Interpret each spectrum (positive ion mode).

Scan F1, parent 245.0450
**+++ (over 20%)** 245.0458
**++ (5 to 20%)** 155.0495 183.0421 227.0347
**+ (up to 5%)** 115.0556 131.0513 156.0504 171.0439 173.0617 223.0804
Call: Ion formula C13H9O5+; adduct and structure open. This scan alone may not settle the call. RT 2.7 min.

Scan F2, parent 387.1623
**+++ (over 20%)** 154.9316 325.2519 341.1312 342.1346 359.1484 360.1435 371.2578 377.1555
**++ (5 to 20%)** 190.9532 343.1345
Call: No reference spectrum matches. Formula: undetermined. RT 3.9 min.

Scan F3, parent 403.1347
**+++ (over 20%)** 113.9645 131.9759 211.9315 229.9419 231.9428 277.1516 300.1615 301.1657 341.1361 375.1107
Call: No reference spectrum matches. Formula: undetermined. RT 4.0 min.

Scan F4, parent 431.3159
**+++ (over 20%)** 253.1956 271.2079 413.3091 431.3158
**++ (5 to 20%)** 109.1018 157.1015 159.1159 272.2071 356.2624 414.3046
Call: Ion formula C27H43O4+; adduct and structure open. This scan alone may not settle the call. RT 5.0 min.

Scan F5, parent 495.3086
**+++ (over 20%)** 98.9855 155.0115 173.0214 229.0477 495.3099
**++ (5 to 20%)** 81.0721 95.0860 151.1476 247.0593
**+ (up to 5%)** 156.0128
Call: Probably LPG O-18:2, C24H47O8P, as [M+H]+. RT 5.3 min.

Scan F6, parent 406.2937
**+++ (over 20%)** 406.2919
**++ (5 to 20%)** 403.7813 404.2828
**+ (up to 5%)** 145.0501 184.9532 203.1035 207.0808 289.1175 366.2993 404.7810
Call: Tentative composition C24H40NO4+. This scan alone may not settle the call. RT 5.3 min.

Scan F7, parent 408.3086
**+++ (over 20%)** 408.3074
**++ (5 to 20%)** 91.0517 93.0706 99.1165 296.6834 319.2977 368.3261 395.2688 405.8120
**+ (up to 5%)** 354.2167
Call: Ion formula C22H43NNaO4+; adduct and structure open. Another ion of the same compound would help confirm this. RT 5.8 min.

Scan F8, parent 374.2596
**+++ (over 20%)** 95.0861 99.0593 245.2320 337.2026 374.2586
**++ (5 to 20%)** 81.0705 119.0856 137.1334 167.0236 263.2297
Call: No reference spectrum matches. Formula: undetermined. By mass alone: 137.1334 C10H17+, 119.0856 C9H11+, 95.0861 C7H11+, 81.0705 C6H9+. RT 6.0 min.

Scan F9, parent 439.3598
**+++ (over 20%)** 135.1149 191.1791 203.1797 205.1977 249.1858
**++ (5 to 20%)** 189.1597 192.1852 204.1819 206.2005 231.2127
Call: Tentative composition C30H47O2+. Likely class: Prenol lipids. RT 6.2 min.

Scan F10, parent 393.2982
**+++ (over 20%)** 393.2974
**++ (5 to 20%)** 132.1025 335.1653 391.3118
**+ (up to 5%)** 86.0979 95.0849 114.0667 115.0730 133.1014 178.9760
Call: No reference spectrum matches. Formula: undetermined. By mass alone: 133.1014 C10H13+, 132.1025 C6H14NO2+, 95.0849 C7H11+. RT 6.5 min.

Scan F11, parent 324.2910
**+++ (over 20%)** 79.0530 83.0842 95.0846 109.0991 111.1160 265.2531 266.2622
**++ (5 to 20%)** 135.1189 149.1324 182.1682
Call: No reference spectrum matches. Candidate ion formulas, none certain: C20H38NO2+, score 0.31. By mass alone: 149.1324 C11H17+, 111.1160 C8H15+. RT 7.0 min.

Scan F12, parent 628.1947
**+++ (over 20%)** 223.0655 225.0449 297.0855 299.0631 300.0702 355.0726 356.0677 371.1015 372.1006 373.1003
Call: Likely siloxane background ion. RT 7.6 min.

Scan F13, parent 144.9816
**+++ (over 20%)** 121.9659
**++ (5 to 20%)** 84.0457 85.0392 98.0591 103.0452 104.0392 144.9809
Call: Likely formula C2H6ClO3P ([M+H]+, ion C2H7ClO3P+). Much of the strong signal is not assigned to this ion. RT 9.1 min.

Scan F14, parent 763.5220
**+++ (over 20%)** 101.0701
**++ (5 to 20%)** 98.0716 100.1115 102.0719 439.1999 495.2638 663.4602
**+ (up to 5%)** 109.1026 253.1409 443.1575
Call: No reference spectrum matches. Formula: undetermined. By mass alone: 101.0701 C4H9N2O+, 100.1115 C6H14N+. RT 9.9 min.
